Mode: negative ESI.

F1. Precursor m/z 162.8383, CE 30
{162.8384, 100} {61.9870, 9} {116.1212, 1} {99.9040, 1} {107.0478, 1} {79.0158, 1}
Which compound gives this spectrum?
Likely inorganic or metal-containing ion. Elutes at 109 s.

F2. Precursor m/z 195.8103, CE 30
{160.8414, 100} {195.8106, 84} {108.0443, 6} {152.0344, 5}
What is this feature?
Likely inorganic or metal-containing ion. Elutes at 109 s.

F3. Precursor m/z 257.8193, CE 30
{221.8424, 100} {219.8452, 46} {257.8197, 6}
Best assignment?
Likely inorganic or metal-containing ion. A better scan would help confirm this. Elutes at 110 s.

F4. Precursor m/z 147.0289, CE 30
{71.0125, 100}[C3H3O2- (loss of C2H4O3)] {99.0076, 99}[C4H3O3- (loss of CH4O2)] {61.9870, 52} {102.9477, 42}
What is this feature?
Ion formula probably C5H7O5-. Elutes at 111 s.

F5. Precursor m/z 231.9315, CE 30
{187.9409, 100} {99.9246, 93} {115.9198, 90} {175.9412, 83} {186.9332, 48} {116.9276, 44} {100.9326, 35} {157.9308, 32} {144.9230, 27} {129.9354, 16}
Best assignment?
Likely inorganic or metal-containing ion. Elutes at 111 s.

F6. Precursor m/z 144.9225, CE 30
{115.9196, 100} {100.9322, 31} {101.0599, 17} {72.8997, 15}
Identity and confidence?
Likely inorganic or metal-containing ion. Elutes at 112 s.

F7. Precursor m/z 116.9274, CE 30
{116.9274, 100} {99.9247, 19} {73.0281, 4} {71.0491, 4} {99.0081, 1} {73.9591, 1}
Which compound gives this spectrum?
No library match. No formula scored well. Elutes at 112 s.

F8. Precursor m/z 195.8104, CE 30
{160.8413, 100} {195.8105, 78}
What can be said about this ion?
Likely inorganic or metal-containing ion. A better scan would help confirm this. Elutes at 113 s.

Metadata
Organism or sample type: Arabidopsis thaliana
Acquired on: Thermo Q Exactive HF hybrid Orbitrap
Material: plant tissue
Method: HILIC amide, negative mode
Project: Arabidopsis Nit1 knockout metabolomics
